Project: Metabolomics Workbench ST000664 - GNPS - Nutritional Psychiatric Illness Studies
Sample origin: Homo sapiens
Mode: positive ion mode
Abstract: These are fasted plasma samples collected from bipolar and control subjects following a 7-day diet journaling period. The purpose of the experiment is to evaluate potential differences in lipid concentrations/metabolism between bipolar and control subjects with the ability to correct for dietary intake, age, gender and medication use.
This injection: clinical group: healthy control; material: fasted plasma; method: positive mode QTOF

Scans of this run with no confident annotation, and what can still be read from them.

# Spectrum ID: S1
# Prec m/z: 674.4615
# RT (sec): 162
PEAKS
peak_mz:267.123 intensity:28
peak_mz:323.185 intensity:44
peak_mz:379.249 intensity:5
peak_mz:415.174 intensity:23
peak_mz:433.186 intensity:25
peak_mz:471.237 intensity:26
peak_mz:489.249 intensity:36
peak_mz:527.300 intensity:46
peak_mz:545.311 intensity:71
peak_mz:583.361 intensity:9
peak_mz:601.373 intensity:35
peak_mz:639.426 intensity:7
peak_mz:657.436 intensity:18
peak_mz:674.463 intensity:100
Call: Likely CC(C)(C)c1cc(CCC(=O)OCC(CO)(CO)COC(=O)CCc2cc(C(C)(C)C)c(O)c(C(C)(C)C)c2)cc(C(C)(C)C)c1O (C39H60O8, [M+NH4]+). Likely class: Benzene and substituted derivatives.
Ranked candidates for C39H60O8 [M+NH4]+: CC(C)(C)c1cc(CCC(=O)OCC(CO)(CO)COC(=O)CCc2cc(C(C)(C)C)c(O)c(C(C)(C)C)c2)cc(C(C)(C)C)c1O (0.71) | none of these (0.29)
Peak formulas, by exact mass: 267.123 = C14H19O5+ | 323.185 = C18H27O5+ | 379.249 = C22H35O5+ | 433.186 = C23H29O8+ | 489.249 = C27H37O8+ loss of C12H27N | 545.311 = C31H45O8+ loss of C8H19N | 601.373 = C35H53O8+ loss of C4H11N | 639.426 = C39H59O7+ loss of H2O + NH3 | 657.436 = C39H61O8+ loss of NH3 | 674.463 = C39H64NO8+ precursor

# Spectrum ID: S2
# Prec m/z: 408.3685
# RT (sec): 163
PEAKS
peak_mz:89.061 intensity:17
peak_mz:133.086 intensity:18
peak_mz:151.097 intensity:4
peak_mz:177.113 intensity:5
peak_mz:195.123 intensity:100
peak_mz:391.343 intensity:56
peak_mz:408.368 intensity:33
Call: Tentatively 2-[2-[2-(2-tetradecoxyethoxy)ethoxy]ethoxy]ethanol, CCCCCCCCCCCCCCOCCOCCOCCOCCO or a related isomer (C22H46O5, [M+NH4]+). Likely class: Organooxygen compounds.
Ranked candidates for C22H46O5 [M+NH4]+: 2-[2-[2-(2-tetradecoxyethoxy)ethoxy]ethoxy]ethanol, CCCCCCCCCCCCCCOCCOCCOCCOCCO (0.51) | none of these (0.49)
Peak formulas, by exact mass: 151.097 = C6H15O4+ | 195.123 = C8H19O5+ | 391.343 = C22H47O5+ loss of NH3 | 408.368 = C22H50NO5+ precursor

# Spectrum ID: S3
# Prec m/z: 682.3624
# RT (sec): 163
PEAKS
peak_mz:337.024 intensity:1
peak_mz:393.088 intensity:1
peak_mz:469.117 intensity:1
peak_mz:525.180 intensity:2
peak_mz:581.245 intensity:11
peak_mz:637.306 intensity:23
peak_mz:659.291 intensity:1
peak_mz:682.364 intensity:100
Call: Ranked ion formulas (unconfirmed): C31H56NO15+ (score 0.16, explains 93%). Mass differences fit C2H7N to 637.306.

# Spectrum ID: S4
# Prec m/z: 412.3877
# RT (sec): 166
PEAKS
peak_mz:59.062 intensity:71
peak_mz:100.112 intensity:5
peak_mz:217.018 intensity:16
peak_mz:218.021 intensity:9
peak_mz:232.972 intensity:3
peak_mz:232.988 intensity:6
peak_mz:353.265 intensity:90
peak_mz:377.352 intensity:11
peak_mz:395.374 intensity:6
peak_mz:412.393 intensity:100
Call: Mass differences fit H2O + NH3 to 377.352. Small ions: 100.112 C6H14N+.

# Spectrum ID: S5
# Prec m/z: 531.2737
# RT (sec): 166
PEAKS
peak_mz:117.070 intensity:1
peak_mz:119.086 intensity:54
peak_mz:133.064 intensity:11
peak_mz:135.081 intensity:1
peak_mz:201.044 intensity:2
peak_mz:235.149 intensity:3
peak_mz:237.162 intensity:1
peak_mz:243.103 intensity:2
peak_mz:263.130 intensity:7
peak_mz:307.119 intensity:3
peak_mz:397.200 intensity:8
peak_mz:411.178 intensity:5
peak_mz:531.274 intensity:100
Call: Best ion formula, uncertain: C33H39O6+. This ion alone may not settle the call.
Peak formulas, by exact mass: 119.086 = C9H11+ | 133.064 = C9H9O+ | 235.149 = C18H19+ | 243.103 = C15H15O3+ | 263.130 = C15H19O4+ | 307.119 = C16H19O6+ | 397.200 = C24H29O5+ loss of C9H10O | 531.274 = C33H39O6+ precursor

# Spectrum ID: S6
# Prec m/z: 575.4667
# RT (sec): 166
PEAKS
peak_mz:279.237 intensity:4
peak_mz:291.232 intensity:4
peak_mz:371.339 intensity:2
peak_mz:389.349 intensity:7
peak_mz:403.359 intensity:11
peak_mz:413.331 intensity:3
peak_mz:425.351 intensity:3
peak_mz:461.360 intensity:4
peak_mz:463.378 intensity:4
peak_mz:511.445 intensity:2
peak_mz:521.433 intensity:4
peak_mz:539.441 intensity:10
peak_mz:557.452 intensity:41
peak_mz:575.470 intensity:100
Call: Best ion formula, uncertain: C36H63O5+. This scan alone may not settle the call.

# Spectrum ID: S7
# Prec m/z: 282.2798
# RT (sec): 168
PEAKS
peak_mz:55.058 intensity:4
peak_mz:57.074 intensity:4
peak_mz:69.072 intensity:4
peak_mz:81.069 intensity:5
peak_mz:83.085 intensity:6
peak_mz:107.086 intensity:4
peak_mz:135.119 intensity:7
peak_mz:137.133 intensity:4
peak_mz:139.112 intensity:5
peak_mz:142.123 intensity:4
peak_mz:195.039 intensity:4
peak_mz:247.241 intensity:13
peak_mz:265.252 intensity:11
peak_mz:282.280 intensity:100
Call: Tentatively the lipid FA 18:1 amide (C18H35NO, [M+H]+).
Peak formulas, by exact mass: 81.069 = C6H9+ | 83.085 = C6H11+ loss of C12H25NO | 107.086 = C8H11+ loss of C10H25NO | 137.133 = C10H17+ loss of C8H19NO | 139.112 = C9H15O+ loss of C9H21N | 142.123 = C8H16NO+ loss of C10H20 | 247.241 = C18H31+ loss of H2O + NH3 | 265.252 = C18H33O+ loss of NH3 | 282.280 = C18H36NO+ precursor

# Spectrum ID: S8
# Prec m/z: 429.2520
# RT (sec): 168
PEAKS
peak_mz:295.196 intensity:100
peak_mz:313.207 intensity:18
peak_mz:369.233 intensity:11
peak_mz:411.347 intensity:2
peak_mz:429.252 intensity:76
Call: Ranked ion formulas (unconfirmed): C19H43O6P2+ (score 0.11, explains 89%). Mass differences fit C2H4O2 to 369.233.

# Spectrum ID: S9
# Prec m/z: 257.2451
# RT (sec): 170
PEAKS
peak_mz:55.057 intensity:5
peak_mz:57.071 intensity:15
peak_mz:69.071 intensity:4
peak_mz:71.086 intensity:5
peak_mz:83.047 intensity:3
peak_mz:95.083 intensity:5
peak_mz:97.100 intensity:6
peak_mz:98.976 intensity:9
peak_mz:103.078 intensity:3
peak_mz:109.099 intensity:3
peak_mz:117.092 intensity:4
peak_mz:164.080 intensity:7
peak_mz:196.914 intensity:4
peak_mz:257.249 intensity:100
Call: Small ions: 97.100 C7H13+.

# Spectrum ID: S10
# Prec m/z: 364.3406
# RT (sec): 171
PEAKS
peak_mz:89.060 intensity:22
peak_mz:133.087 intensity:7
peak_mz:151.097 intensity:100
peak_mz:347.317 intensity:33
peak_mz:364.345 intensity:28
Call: Tentatively 2-[2-(2-tetradecoxyethoxy)ethoxy]ethanol, CCCCCCCCCCCCCCOCCOCCOCCO or a related isomer (C20H42O4, [M+NH4]+). Likely class: Organooxygen compounds.
Ranked candidates for C20H42O4 [M+NH4]+: 2-[2-(2-tetradecoxyethoxy)ethoxy]ethanol, CCCCCCCCCCCCCCOCCOCCOCCO (0.59) | none of these (0.41)
Peak formulas, by exact mass: 151.097 = C6H15O4+ | 347.317 = C20H43O4+ loss of NH3 | 364.345 = C20H46NO4+ precursor

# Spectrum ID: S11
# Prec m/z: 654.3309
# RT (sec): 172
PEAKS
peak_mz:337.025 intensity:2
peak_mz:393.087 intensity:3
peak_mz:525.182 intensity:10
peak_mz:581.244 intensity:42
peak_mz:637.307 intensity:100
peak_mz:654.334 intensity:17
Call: Best ion formula, uncertain: C33H54NO8P2+.
Ranked candidates for C33H50O8P2 [M+NH4]+: CC(C)(C)c1ccc(OP2(=O)OCC3(CO2)COP(=O)(Oc2ccc(C(C)(C)C)cc2C(C)(C)C)OC3)c(C(C)(C)C)c1 (0.38) | none of these (0.62)
Peak formulas, by exact mass: 525.182 = C25H35O8P2+ loss of C8H19N | 581.244 = C29H43O8P2+ loss of C4H11N | 637.307 = C33H51O8P2+ loss of NH3 | 654.334 = C33H54NO8P2+ precursor

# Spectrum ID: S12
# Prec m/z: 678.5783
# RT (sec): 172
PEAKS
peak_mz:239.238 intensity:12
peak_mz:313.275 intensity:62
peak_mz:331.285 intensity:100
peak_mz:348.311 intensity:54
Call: Ranked ion formulas (unconfirmed): C38H81NO6P+ (score 0.23, explains 100%).

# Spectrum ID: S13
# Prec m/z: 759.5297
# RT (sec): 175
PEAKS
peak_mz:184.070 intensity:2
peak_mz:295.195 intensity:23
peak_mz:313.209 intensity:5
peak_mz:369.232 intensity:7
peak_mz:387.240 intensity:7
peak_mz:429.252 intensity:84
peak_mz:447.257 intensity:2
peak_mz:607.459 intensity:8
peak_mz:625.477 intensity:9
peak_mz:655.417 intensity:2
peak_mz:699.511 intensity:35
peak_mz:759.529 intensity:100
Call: Tentatively the lipid PC 32:4;O (C40H72NO9P, [M+NH4]+). This scan alone may not settle the call.
Peak formulas, by exact mass: 699.511 = C38H72N2O7P+ loss of C2H4O2 | 759.529 = C40H76N2O9P+ precursor

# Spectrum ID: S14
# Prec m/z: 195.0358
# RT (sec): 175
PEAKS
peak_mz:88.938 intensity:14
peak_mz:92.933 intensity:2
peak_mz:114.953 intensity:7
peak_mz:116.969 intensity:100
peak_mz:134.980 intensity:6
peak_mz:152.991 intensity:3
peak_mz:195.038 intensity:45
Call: Likely inorganic or metal-containing ion.

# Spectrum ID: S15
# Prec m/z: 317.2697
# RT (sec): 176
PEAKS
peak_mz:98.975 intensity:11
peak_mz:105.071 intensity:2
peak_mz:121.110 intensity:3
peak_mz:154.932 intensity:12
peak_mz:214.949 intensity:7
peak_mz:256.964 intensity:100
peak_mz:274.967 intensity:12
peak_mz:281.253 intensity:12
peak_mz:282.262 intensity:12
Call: C18H37O4+; most likely C18H36O4 as [M+H]+. No structure assigned. Much of the strong signal is not assigned to this ion.

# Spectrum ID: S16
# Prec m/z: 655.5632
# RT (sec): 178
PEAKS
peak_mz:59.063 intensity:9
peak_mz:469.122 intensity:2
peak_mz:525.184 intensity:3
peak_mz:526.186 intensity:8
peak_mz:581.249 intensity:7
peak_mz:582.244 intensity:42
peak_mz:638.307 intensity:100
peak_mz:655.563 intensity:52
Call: Best ion formula, uncertain: C38H75N2O6+. This ion alone may not settle the call. Much of the strong signal is not assigned to this ion.

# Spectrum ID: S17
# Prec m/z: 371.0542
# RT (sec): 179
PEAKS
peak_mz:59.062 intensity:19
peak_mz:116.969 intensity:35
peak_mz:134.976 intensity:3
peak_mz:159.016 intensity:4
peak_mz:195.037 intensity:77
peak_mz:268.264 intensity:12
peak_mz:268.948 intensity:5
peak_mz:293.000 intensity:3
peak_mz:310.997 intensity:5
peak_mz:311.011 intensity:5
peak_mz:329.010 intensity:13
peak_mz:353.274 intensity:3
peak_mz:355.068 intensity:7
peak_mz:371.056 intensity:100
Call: Likely metal adduct ion. This scan alone may not settle the call.

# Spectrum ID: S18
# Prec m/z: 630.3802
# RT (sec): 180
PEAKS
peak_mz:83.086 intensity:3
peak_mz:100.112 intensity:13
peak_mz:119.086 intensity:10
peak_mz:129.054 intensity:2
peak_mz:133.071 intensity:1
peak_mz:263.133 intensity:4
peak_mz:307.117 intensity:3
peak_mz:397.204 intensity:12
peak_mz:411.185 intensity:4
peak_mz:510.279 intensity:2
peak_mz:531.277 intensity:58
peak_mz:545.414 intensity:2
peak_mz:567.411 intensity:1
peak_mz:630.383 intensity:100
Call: Ranked ion formulas (unconfirmed): C39H52NO6+ (score 0.20, explains 79%). Small ions: 119.086 C9H11+, 100.112 C6H14N+.

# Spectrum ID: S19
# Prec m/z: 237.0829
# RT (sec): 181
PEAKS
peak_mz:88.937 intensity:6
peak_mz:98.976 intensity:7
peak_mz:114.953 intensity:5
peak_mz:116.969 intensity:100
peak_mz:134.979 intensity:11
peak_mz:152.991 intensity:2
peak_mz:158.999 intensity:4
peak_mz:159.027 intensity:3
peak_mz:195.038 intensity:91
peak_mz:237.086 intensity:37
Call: Likely calcium adduct ion: CaC8H21O3S+.

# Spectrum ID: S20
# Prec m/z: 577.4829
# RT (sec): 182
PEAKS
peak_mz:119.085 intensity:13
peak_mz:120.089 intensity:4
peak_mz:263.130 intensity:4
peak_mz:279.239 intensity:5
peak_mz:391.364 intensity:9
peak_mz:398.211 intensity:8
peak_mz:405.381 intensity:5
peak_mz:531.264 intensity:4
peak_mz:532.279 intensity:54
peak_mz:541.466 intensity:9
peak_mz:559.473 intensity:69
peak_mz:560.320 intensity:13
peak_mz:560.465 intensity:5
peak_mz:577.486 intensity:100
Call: Best ion formula, uncertain: C36H65O5+. This scan alone may not settle the call.
Peak formulas, by exact mass: 119.085 = C9H11+ | 263.130 = C15H19O4+ | 541.466 = C36H61O3+ loss of 2 H2O | 559.473 = C36H63O4+ loss of H2O | 577.486 = C36H65O5+ precursor

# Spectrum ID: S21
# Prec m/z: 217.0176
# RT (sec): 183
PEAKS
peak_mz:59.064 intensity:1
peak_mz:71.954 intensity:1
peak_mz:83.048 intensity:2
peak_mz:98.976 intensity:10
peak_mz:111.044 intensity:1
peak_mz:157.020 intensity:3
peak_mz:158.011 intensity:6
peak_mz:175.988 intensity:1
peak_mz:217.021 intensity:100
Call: Likely iron adduct ion: FeC10H11NO+.

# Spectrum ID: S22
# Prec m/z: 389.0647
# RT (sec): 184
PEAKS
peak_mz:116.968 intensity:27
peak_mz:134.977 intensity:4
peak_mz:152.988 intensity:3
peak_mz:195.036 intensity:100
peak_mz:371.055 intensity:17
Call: The ion at 195.036 would be the monomer if this is a proton-bound dimer. Mass differences fit H2O to 371.055.

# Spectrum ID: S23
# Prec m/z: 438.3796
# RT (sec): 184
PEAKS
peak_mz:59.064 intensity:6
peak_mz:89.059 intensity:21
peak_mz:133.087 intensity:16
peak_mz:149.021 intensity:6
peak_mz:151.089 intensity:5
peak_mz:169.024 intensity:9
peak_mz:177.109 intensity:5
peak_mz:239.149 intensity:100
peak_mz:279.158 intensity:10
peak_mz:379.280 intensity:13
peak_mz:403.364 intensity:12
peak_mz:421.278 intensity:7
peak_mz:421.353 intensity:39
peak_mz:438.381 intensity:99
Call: C23H52NO6+; most likely C23H48O6 as [M+NH4]+. No structure assigned. Likely class: Organooxygen compounds. This scan alone may not settle the call.
Ranked candidates for C23H48O6 [M+NH4]+: 2-[2-[2-[2-(2-tridecoxyethoxy)ethoxy]ethoxy]ethoxy]ethanol, CCCCCCCCCCCCCOCCOCCOCCOCCOCCO (0.34) | none of these (0.66)
Peak formulas, by exact mass: 239.149 = C10H23O6+ loss of C13H29N | 421.353 = C23H49O6+ loss of NH3 | 438.381 = C23H52NO6+ precursor

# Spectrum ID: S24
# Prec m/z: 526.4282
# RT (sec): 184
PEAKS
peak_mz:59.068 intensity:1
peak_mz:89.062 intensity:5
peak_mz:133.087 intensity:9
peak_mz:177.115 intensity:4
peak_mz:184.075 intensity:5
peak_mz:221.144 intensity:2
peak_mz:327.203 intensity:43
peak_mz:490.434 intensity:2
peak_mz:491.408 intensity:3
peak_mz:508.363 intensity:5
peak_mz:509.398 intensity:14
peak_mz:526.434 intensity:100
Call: C27H60NO8+; most likely C27H56O8 as [M+NH4]+. No structure assigned. Likely class: Organooxygen compounds.
Peak formulas, by exact mass: 184.075 = C9H12O4+• | 327.203 = C14H31O8+ loss of C13H29N | 526.434 = C27H60NO8+ precursor

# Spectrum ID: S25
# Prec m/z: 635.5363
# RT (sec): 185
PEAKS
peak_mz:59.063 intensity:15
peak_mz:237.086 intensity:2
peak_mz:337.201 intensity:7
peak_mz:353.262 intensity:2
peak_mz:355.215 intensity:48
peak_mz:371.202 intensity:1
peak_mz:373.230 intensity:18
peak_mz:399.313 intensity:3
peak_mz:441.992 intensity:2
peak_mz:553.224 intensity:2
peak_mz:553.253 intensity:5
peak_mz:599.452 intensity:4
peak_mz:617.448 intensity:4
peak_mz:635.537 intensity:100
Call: Best ion formula, uncertain: C38H71N2O5+. This ion alone may not settle the call.

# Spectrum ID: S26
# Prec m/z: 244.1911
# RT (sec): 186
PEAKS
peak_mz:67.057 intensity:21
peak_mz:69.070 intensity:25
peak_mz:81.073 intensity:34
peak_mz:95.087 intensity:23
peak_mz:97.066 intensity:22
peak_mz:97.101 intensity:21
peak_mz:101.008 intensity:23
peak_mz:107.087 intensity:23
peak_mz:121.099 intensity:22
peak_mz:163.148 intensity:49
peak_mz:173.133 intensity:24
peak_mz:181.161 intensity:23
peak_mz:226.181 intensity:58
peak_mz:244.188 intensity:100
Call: Mass differences fit H2O to 226.181. Small ions: 97.101 C7H13+, 97.066 C6H9O+, 95.087 C7H11+, 69.070 C5H9+.

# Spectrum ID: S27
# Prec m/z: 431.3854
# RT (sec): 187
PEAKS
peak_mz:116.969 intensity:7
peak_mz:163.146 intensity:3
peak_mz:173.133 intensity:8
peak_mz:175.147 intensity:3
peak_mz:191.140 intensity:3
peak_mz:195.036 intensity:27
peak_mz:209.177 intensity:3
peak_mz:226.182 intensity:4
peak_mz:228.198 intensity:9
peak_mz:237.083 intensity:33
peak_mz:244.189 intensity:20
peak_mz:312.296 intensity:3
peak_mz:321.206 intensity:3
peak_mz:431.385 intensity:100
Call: Small ions: 173.133 C13H17+.

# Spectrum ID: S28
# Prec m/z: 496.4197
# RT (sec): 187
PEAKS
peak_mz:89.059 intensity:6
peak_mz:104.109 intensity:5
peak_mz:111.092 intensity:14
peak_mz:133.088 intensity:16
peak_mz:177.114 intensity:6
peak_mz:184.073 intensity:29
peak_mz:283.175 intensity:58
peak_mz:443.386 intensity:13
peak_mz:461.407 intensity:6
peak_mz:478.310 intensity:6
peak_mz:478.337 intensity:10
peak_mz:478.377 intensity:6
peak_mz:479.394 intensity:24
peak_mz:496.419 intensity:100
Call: Mass differences fit NH3 to 479.394. Small ions: 111.092 C6H11N2+, 89.059 C4H9O2+.

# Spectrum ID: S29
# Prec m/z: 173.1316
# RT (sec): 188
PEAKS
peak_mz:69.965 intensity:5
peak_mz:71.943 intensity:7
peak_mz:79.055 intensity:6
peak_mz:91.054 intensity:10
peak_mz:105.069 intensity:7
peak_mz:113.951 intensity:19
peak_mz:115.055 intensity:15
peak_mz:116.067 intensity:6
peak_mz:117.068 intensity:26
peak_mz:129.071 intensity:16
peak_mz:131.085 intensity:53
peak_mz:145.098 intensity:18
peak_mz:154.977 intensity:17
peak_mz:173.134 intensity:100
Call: Best ion formula, uncertain: C13H17+. This scan alone may not settle the call.
Peak formulas, by exact mass: 79.055 = C6H7+ loss of C7H10 | 91.054 = C7H7+ loss of C6H10 | 105.069 = C8H9+ loss of C5H8 | 115.055 = C9H7+ loss of C4H10 | 129.071 = C10H9+ loss of C3H8 | 131.085 = C10H11+ loss of C3H6 | 173.134 = C13H17+ precursor
